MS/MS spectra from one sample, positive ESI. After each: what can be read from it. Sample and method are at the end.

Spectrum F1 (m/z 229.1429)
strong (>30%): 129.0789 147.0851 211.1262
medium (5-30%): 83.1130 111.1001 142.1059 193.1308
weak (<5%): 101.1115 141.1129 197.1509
Best ion formula, uncertain: C12H21O4+. A better scan would help confirm this. Much of the strong signal is not assigned to this ion. Observed at 5.0 min.

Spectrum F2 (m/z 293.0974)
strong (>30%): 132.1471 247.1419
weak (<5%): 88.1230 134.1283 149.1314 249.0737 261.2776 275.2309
Best ion formula, uncertain: C10H17N2O8+. This ion alone may not settle the call. Much of the strong signal is not assigned to this ion. Observed at 4.9 min.

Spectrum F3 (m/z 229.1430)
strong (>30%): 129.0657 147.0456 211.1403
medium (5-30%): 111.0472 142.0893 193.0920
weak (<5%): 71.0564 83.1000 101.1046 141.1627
Ion formula C12H21O4+; adduct and structure open. A better scan would help confirm this. Much of the strong signal is not assigned to this ion. Observed at 4.9 min.

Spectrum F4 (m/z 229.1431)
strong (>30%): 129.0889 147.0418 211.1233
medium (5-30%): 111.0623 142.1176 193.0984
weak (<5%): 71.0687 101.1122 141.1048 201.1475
Best ion formula, uncertain: C12H21O4+. A better scan would help confirm this. Much of the strong signal is not assigned to this ion. Observed at 5.0 min.

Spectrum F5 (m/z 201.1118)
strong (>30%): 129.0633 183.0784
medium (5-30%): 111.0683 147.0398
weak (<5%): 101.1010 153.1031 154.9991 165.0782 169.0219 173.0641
Best ion formula, uncertain: C10H17O4+. A better scan would help confirm this. Much of the strong signal is not assigned to this ion. Observed at 5.0 min.

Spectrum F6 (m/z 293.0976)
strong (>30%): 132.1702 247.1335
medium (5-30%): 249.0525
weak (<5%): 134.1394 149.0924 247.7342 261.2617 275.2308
Best ion formula, uncertain: C10H17N2O8+. This ion alone may not settle the call. Much of the strong signal is not assigned to this ion. Observed at 5.0 min.

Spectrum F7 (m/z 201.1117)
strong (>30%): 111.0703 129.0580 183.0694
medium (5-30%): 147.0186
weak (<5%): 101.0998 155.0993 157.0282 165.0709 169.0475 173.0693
Best ion formula, uncertain: C10H17O4+. A better scan would help confirm this. Much of the strong signal is not assigned to this ion. Observed at 5.0 min.

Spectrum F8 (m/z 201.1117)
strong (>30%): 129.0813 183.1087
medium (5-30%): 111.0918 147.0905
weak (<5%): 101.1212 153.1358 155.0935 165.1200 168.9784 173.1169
Best ion formula, uncertain: C10H17O4+. A better scan would help confirm this. Much of the strong signal is not assigned to this ion. Observed at 5.1 min.

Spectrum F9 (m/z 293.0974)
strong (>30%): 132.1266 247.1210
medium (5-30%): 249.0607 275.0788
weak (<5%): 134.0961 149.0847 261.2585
Best ion formula, uncertain: C10H17N2O8+. This ion alone may not settle the call. Observed at 5.0 min.

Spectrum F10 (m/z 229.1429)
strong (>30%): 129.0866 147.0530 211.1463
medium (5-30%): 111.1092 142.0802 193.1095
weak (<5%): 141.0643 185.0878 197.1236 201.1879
Ion formula C12H21O4+; adduct and structure open. A better scan would help confirm this. Much of the strong signal is not assigned to this ion. Observed at 4.9 min.

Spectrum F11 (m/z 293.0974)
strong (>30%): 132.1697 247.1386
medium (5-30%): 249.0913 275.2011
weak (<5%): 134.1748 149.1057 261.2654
Best ion formula, uncertain: C10H17N2O8+. This ion alone may not settle the call. Much of the strong signal is not assigned to this ion. Observed at 5.1 min.

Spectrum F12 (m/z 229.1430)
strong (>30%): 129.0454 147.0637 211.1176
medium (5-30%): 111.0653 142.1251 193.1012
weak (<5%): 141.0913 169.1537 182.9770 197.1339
Best ion formula, uncertain: C12H21O4+. A better scan would help confirm this. Much of the strong signal is not assigned to this ion. Observed at 4.9 min.

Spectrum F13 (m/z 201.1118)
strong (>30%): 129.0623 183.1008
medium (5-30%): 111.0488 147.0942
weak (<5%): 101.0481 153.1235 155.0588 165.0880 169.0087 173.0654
Best ion formula, uncertain: C10H17O4+. A better scan would help confirm this. Much of the strong signal is not assigned to this ion. Observed at 5.0 min.

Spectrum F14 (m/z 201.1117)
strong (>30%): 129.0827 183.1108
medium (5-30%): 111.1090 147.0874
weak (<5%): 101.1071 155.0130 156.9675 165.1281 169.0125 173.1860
Best ion formula, uncertain: C10H17O4+. A better scan would help confirm this. Much of the strong signal is not assigned to this ion. Observed at 5.1 min.

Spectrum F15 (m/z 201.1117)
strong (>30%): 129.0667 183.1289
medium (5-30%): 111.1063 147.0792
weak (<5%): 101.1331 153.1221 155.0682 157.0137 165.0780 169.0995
Best ion formula, uncertain: C10H17O4+. A better scan would help confirm this. Much of the strong signal is not assigned to this ion. Observed at 4.9 min.

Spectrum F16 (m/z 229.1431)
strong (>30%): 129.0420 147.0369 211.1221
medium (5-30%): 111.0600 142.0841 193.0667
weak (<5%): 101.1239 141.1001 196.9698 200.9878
Best ion formula, uncertain: C12H21O4+. A better scan would help confirm this. Much of the strong signal is not assigned to this ion. Observed at 5.0 min.

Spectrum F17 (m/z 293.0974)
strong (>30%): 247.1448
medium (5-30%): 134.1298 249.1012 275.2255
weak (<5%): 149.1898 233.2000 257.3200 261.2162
Best ion formula, uncertain: C10H17N2O8+. This ion alone may not settle the call. Much of the strong signal is not assigned to this ion. Observed at 4.9 min.

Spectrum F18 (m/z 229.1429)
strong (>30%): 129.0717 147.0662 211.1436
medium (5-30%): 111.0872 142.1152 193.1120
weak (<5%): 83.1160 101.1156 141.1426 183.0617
Best ion formula, uncertain: C12H21O4+. A better scan would help confirm this. Much of the strong signal is not assigned to this ion. Observed at 5.1 min.

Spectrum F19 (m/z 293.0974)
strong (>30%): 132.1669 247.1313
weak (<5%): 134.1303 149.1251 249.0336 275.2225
Best ion formula, uncertain: C10H17N2O8+. This ion alone may not settle the call. Much of the strong signal is not assigned to this ion. Observed at 4.9 min.

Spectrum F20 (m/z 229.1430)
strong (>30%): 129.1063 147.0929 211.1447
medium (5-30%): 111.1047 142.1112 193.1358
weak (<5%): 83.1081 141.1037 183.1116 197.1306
Best ion formula, uncertain: C12H21O4+. A better scan would help confirm this. Much of the strong signal is not assigned to this ion. Observed at 5.0 min.

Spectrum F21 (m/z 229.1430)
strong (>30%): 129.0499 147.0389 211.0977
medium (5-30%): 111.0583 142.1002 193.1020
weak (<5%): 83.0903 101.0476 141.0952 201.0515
Best ion formula, uncertain: C12H21O4+. A better scan would help confirm this. Much of the strong signal is not assigned to this ion. Observed at 5.0 min.

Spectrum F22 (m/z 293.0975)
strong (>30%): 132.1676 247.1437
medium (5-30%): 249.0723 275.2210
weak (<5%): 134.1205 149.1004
Best ion formula, uncertain: C10H17N2O8+. This ion alone may not settle the call. Much of the strong signal is not assigned to this ion. Observed at 5.0 min.

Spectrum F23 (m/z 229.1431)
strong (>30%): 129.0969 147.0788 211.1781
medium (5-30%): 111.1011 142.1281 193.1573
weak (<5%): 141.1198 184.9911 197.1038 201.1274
Best ion formula, uncertain: C12H21O4+. A better scan would help confirm this. Much of the strong signal is not assigned to this ion. Observed at 5.0 min.

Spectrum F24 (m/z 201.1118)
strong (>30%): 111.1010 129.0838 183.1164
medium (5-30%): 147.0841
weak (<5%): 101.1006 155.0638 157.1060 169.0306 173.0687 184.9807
Best ion formula, uncertain: C10H17O4+. A better scan would help confirm this. Much of the strong signal is not assigned to this ion. Observed at 5.0 min.

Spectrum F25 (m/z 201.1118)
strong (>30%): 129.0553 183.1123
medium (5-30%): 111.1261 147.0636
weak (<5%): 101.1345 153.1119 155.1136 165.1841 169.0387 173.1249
Best ion formula, uncertain: C10H17O4+. A better scan would help confirm this. Much of the strong signal is not assigned to this ion. Observed at 5.1 min.

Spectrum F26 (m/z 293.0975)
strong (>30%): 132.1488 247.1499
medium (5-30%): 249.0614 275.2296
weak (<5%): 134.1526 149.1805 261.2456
Best ion formula, uncertain: C10H17N2O8+. This ion alone may not settle the call. Much of the strong signal is not assigned to this ion. Observed at 5.1 min.

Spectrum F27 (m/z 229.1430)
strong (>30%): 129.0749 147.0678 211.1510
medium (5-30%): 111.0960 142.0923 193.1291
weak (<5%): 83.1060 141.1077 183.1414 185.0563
Best ion formula, uncertain: C12H21O4+. A better scan would help confirm this. Much of the strong signal is not assigned to this ion. Observed at 4.8 min.

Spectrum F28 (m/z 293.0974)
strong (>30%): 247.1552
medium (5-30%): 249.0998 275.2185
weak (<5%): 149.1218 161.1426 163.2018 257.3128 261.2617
Best ion formula, uncertain: C10H17N2O8+. This ion alone may not settle the call. Much of the strong signal is not assigned to this ion. Observed at 5.0 min.

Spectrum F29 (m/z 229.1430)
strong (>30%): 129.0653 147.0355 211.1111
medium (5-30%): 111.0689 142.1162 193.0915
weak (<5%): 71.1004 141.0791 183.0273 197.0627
Best ion formula, uncertain: C12H21O4+. A better scan would help confirm this. Much of the strong signal is not assigned to this ion. Observed at 4.9 min.

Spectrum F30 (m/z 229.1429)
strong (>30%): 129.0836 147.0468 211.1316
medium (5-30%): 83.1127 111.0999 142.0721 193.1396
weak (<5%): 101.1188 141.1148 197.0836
Best ion formula, uncertain: C12H21O4+. A better scan would help confirm this. Estimated probability 0.71. Observed at 5.1 min.
Assigned peaks: m/z 211.1316 C12H19O3+ (loss of H2O)

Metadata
Organism or sample type: Homo sapiens
Mass spectrometer: LTQ Orbitrap Velos (Thermo Scientific)
Preparation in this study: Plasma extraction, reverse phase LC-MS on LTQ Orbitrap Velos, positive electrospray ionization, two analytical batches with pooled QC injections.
This injection: material: maternal plasma
Dataset: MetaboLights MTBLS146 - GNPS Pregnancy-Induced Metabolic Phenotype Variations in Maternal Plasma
